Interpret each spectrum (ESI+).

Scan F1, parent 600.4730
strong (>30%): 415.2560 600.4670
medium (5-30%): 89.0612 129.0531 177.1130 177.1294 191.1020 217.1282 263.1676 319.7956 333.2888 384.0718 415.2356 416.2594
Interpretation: Ion formula C30H66NO10+; adduct and structure open. It comes off at 886 s.

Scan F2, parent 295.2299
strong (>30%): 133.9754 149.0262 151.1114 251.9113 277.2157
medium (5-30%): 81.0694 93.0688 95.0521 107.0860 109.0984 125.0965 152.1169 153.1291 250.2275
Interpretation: Ion formula C18H31O3+; adduct and structure open. Much of the strong signal is not assigned to this ion. It comes off at 852 s.

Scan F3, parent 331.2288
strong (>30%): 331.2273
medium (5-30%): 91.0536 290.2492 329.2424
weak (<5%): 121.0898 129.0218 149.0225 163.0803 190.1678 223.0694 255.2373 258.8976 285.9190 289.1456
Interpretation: Ion formula C19H32NaO3+; adduct and structure open. This ion alone may not settle the call. It comes off at 902 s.

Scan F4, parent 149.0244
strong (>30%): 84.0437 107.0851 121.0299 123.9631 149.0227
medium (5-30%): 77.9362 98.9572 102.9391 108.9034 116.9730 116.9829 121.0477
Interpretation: Best ion formula, uncertain: C8H5O3+. This scan alone may not settle the call. It comes off at 857 s.

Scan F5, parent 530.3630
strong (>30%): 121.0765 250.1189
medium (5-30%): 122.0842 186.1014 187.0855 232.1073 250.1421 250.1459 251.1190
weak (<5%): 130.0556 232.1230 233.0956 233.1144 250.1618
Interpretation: Formula candidates: C30H48N3O5+ (87% of fragment height). It comes off at 843 s.

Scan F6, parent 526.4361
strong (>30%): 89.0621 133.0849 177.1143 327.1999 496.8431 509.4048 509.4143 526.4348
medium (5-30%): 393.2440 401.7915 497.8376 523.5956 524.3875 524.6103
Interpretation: Precursor loses NH3 to 509.4048. It comes off at 903 s.

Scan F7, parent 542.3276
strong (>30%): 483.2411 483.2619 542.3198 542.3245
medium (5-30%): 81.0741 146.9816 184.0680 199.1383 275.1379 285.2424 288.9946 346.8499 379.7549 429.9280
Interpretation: Best ion formula, uncertain: C26H50NNaO7P+. This ion alone may not settle the call. It comes off at 809 s.

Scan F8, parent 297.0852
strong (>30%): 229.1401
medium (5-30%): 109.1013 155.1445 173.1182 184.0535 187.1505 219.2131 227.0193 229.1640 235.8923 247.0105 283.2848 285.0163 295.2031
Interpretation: Unknown. It comes off at 901 s.

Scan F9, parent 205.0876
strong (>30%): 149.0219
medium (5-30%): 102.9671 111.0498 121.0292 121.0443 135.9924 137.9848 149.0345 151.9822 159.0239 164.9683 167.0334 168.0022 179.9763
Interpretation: Best ion formula, uncertain: C12H13O3+. Estimated probability 0.71. It comes off at 860 s.
Peak formulas, by exact mass: m/z 121.0292 C7H5O2+; m/z 149.0219 C8H5O3+

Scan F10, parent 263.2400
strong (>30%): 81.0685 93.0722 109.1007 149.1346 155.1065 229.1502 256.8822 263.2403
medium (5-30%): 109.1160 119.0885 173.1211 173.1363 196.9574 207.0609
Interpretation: Best ion formula, uncertain: C18H31O+. Much of the strong signal is not assigned to this ion. It comes off at 900 s.

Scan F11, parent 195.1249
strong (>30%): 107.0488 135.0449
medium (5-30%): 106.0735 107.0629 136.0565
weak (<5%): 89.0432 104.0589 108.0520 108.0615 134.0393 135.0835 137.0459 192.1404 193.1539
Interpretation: Ion formula C8H19O5+; adduct and structure open. May be an in-source fragment. Much of the strong signal is not assigned to this ion. It comes off at 907 s.

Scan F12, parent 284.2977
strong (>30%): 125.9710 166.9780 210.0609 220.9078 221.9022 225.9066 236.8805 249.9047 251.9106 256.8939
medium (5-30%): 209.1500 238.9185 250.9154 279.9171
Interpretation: Best ion formula, uncertain: C18H38NO+. Much of the strong signal is not assigned to this ion. It comes off at 781 s.

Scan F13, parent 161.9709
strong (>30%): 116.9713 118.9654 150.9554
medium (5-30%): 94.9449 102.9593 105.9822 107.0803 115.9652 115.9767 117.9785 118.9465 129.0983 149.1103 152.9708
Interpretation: Precursor loses CH2O2 to 115.9652. It comes off at 831 s.

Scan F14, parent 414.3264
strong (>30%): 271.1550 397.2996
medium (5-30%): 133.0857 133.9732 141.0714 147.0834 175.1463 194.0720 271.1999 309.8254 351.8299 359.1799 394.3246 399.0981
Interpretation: Formula candidates: C23H44NO5+ (49% of fragment height). Precursor loses NH3 to 397.2996. It comes off at 884 s.

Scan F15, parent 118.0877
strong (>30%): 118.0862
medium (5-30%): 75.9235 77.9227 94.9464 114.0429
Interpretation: Best ion formula, uncertain: C5H12NO2+. It comes off at 776 s.

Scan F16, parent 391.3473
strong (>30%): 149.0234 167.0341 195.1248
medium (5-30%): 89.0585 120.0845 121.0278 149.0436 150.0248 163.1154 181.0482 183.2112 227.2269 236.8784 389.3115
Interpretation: By mass alone: 89.0585 C4H9O2+. It comes off at 930 s.

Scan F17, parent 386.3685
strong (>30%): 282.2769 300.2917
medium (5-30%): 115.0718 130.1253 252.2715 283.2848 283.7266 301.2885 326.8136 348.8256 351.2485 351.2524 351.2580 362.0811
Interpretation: Formula candidates: C23H48NO3+ (36% of fragment height). It comes off at 819 s.

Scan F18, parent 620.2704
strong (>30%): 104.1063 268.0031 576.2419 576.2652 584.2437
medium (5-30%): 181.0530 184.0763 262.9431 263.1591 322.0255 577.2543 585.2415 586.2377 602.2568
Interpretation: Precursor loses H2O to 602.2568, 2 H2O to 584.2437. By mass alone: 104.1063 C5H14NO+. Possible markers: 104.1063 (choline). It comes off at 816 s.

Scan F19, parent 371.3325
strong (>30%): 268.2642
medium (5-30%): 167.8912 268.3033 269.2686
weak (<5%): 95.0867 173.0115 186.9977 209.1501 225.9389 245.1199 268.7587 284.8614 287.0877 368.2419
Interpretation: Formula candidates: C21H43N2O3+ (43% of fragment height). It comes off at 774 s.

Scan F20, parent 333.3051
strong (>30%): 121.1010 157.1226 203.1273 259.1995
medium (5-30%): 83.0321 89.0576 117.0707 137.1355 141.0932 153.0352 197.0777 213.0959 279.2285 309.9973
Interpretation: Unknown. It comes off at 920 s.

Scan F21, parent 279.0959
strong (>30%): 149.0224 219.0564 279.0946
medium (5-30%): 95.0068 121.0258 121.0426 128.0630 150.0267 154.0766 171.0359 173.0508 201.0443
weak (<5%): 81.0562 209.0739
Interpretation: Best ion formula, uncertain: C18H16OP+. This scan alone may not settle the call. Much of the strong signal is not assigned to this ion. It comes off at 897 s.

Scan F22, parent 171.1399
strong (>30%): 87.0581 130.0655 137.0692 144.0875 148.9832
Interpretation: Best ion formula, uncertain: C10H19O2+. Much of the strong signal is not assigned to this ion. It comes off at 926 s.

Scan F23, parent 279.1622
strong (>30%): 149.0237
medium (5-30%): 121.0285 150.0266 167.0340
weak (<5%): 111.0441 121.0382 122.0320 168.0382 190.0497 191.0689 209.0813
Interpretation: Tentatively Dibutyl phthalate, CCCCOC(=O)c1ccccc1C(=O)OCCCC or a related isomer (C16H22O4, [M+H]+). Estimated probability 0.52. It comes off at 861 s.
Candidates for C16H22O4 [M+H]+, with the chance of each: Dibutyl phthalate, CCCCOC(=O)c1ccccc1C(=O)OCCCC 52%; Diisobutyl phthalate, CC(C)COC(=O)c1ccccc1C(=O)OCC(C)C 15%; MEHP, CCCCC(CC)COC(=O)c1ccccc1C(=O)O 3%; something else 30%
Peak formulas, by exact mass: m/z 121.0285 C7H5O2+; m/z 149.0237 C8H5O3+; m/z 167.0340 C8H7O4+

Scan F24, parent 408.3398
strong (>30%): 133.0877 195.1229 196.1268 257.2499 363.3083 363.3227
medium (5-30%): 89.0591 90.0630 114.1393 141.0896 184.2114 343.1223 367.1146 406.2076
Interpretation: By mass alone: 89.0591 C4H9O2+. Possible markers: 89.0591 (polyethylene glycol unit). It comes off at 923 s.

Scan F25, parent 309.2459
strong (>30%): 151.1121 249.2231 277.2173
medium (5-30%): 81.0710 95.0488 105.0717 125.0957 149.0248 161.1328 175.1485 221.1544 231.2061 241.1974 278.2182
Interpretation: Likely the lipid FA 18:3;O methyl ester (C19H32O3, [M+H]+). Estimated probability 0.74. It comes off at 900 s.
Peak formulas, by exact mass: m/z 81.0710 C6H9+; m/z 95.0488 C6H7O+; m/z 105.0717 C8H9+; m/z 125.0957 C8H13O+; m/z 151.1121 C10H15O+; m/z 161.1328 C12H17+; m/z 175.1485 C13H19+; m/z 221.1544 C14H21O2+; m/z 241.1974 C18H25+; m/z 249.2231 C17H29O+; m/z 277.2173 C18H29O2+

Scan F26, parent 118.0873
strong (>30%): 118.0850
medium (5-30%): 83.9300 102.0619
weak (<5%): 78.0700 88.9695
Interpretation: Ion formula C5H12NO2+; adduct and structure open. It comes off at 826 s.

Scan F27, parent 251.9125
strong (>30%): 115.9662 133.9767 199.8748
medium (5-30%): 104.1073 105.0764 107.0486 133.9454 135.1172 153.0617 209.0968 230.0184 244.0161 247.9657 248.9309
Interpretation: Unassigned. It comes off at 846 s.

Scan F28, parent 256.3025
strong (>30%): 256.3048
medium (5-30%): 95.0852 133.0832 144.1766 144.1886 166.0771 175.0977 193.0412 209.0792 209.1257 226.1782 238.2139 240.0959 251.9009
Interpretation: By mass alone: 144.1766 C9H22N+. It comes off at 892 s.

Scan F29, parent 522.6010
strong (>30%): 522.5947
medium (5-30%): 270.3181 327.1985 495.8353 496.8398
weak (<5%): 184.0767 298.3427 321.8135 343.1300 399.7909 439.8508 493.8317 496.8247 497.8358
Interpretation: Best ion formula, uncertain: C36H76N+. It comes off at 912 s.
